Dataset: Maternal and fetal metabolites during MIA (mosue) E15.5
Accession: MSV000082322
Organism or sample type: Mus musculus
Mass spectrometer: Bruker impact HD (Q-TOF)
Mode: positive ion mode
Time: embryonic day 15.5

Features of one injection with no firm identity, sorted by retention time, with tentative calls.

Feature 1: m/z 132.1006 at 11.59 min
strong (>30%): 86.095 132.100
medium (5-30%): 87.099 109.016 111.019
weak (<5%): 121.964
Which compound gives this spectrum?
Ion C6H14NO2+, likely [M+H]+ of C6H13NO2; structure open. Likely class: Carboxylic acids and derivatives. This scan alone may not settle the call. (p = 0.87).
Fragment ions: 132.100: precursor; 86.095: C5H12N+
Candidates for C6H13NO2 [M+H]+, with the chance of each: 43% Leucine, CC(C)CC(N)C(=O)O; 6% Isoleucine, CCC(C)C(N)C(=O)O; 51% something else

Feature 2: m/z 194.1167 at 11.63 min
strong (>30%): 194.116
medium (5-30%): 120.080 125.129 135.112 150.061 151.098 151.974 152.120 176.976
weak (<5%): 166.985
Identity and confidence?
Ion C11H16NO2+, likely [M+H]+ of C11H15NO2; structure open.

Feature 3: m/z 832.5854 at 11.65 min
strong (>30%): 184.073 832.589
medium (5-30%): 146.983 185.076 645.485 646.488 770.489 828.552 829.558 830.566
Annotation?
Probably PC 40:7, C48H82NO8P, as [M+H]+. This scan alone may not settle the call. (p = 0.70).
Fragment ions: 646.488: C39H69NO4P+; 146.983: C4H4O4P+

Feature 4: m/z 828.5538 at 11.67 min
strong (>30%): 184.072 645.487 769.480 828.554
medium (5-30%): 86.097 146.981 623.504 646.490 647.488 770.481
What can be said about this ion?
Mass differences fit C3H9N to 769.480. By mass alone: 86.097 C5H12N+. No formula scored well. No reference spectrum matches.

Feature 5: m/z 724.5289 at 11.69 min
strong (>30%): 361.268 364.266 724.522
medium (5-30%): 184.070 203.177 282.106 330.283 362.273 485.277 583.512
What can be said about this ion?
Ion formula C41H75NO7P+; adduct and structure open.

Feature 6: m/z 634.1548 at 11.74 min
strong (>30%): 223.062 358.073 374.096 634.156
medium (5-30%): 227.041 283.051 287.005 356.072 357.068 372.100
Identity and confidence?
Tentative formulas, best first: C32H28NO13+ (95% of fragment height). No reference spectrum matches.

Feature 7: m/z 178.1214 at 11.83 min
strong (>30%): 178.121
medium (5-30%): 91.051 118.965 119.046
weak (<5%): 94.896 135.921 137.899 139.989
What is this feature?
Tentative composition C11H16NO+.

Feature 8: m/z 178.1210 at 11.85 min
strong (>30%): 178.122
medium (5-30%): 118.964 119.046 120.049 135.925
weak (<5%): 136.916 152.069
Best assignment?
Tentative composition C11H16NO+. This scan alone may not settle the call.

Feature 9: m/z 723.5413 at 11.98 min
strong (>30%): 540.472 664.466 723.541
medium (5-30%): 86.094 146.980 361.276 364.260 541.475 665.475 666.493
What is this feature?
Tentative composition C39H77N2NaO6P+. (p = 0.68).
Fragment ions: 723.541: precursor; 664.466: C36H68NNaO6P+

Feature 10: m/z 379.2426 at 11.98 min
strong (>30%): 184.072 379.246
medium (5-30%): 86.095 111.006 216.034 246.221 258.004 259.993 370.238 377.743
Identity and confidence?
By mass alone: 111.006 C5H3O3+, 86.095 C5H12N+. No formula scored well. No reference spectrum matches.

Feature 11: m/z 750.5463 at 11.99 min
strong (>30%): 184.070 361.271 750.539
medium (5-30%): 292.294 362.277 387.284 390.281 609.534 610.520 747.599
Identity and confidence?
Tentative composition C43H77NO7P+. Likely class: Glycerophospholipids. This scan alone may not settle the call. (p = 0.81).
Fragment ions: 750.539: precursor; 609.534: C38H74O3P+; 387.284: C25H39O3+; 361.271: C23H37O3+; 184.070: C5H15NO4P+

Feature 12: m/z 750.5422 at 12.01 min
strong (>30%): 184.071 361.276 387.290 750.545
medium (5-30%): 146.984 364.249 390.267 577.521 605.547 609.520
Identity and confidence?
Mass differences fit C2H8NO4P to 609.520. No formula scored well. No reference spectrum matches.

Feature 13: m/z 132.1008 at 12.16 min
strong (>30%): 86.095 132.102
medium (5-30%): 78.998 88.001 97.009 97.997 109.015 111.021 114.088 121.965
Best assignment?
Ion C6H14NO2+, likely [M+H]+ of C6H13NO2; structure open. This scan alone may not settle the call. (p = 0.72).
Fragment ions: 132.102: precursor; 86.095: C5H12N+
Candidates for C6H13NO2 [M+H]+, with the chance of each: 49% Leucine, CC(C)CC(N)C(=O)O; 4% Isoleucine, CCC(C)C(N)C(=O)O; 47% something else

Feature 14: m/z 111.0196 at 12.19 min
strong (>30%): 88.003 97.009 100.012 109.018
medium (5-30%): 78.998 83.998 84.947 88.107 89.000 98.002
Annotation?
Tentative composition C2H8O3P+. This scan alone may not settle the call. Some main peaks are unassigned, so the spectrum may be mixed.

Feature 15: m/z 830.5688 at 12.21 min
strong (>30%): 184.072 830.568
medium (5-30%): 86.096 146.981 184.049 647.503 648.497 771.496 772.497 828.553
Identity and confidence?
Probably PC 40:8, C48H80NO8P, as [M+H]+. (p = 0.75).
Fragment ions: 830.568: precursor; 771.496: C45H72O8P+; 184.072: C5H15NO4P+; 86.096: C5H12N+

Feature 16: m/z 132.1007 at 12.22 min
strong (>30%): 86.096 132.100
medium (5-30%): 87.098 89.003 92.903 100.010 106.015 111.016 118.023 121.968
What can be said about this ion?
Ion C6H14NO2+, likely [M+H]+ of C6H13NO2; structure open. Likely class: Carboxylic acids and derivatives. This scan alone may not settle the call. (p = 0.74).
Fragment ions: 132.100: precursor; 86.096: C5H12N+
Candidates for C6H13NO2 [M+H]+, with the chance of each: 23% Leucine, CC(C)CC(N)C(=O)O; 5% Isoleucine, CCC(C)C(N)C(=O)O; 72% something else

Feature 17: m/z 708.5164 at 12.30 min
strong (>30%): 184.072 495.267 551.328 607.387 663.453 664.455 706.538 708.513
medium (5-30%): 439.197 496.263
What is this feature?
Mass differences fit C2H7N to 663.453. Tentative formulas, best first: C44H70NO6+ (78% of fragment height). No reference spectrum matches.

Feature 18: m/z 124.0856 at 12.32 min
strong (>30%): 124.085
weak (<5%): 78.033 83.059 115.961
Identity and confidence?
Tentative composition C6H10N3+. Possibly formed in the source. (p = 0.54).
Fragment ions: 124.085: precursor; 83.059: C4H7N2+; 78.033: C5H4N+

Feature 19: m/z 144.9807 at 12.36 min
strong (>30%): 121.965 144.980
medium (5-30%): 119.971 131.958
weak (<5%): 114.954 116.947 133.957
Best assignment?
Likely inorganic or metal-containing ion. This scan alone may not settle the call. (p = 0.63)

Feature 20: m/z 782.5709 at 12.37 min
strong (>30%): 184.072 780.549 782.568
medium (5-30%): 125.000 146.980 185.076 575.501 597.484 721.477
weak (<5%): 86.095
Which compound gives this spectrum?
Tentative composition C44H81NO8P+. Likely class: Glycerophospholipids. (p = 0.70).
Fragment ions: 782.568: precursor; 575.501: C37H67O4+; 184.072: C5H15NO4P+; 125.000: C2H6O4P+

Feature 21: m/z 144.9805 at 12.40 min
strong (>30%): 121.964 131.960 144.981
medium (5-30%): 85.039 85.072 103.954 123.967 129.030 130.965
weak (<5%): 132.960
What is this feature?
Likely inorganic or metal-containing ion. This scan alone may not settle the call. (p = 0.71)

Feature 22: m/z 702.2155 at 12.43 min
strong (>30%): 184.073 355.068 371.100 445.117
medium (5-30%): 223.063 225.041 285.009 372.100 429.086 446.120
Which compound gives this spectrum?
Likely siloxane background ion. This scan alone may not settle the call. (p = 0.93)

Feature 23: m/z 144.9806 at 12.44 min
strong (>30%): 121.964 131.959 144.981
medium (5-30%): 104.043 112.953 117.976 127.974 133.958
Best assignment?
Likely inorganic or metal-containing ion. (p = 0.80)

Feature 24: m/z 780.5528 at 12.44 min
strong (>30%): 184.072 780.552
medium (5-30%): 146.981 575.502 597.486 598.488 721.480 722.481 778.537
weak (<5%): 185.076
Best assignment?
Tentative composition C42H80NNaO8P+. Likely class: Glycerophospholipids. (p = 0.62).
Fragment ions: 780.552: precursor; 597.486: C39H65O4+; 146.981: C2H5NaO4P+

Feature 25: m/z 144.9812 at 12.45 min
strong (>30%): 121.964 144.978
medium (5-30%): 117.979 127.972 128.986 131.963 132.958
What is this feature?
Likely inorganic or metal-containing ion. (p = 0.80)

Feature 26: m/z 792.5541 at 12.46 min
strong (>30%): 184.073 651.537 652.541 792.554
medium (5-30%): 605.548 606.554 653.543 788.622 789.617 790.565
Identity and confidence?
Ion formula C45H79NO8P+; adduct and structure open.

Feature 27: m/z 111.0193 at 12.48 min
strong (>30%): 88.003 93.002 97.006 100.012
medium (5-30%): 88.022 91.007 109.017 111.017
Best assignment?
Tentative composition C2H8O3P+. This scan alone may not settle the call. Some main peaks are unassigned, so the spectrum may be mixed.

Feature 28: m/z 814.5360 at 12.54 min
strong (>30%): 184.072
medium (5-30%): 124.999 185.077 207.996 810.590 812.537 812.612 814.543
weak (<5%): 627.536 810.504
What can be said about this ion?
Tentative composition C45H78NNaO8P+. Likely class: Glycerophospholipids. This ion alone may not settle the call. (p = 0.86).
Fragment ions: 207.996: C3H8NNaO6P+

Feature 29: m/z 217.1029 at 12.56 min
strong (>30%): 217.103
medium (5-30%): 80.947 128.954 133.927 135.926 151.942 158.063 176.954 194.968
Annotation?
Likely inorganic or metal-containing ion. This scan alone may not settle the call. (p = 0.62)

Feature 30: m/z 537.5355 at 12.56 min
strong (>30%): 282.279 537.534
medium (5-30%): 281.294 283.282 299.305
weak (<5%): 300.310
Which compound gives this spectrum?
Tentatively N-[2-(hexadecanoylamino)ethyl]hexadecanamide, CCCCCCCCCCCCCCCC(=O)NCCNC(=O)CCCCCCCCCCCCCCC or a related isomer (C34H68N2O2, [M+H]+). Likely class: Fatty Acyls. (p = 0.68).
Fragment ions: 537.534: precursor; 299.305: C18H39N2O+; 282.279: C18H36NO+; 281.294: C18H37N2+
Candidates for C34H68N2O2 [M+H]+, with the chance of each: 68% N-[2-(hexadecanoylamino)ethyl]hexadecanamide, CCCCCCCCCCCCCCCC(=O)NCCNC(=O)CCCCCCCCCCCCCCC; 32% something else
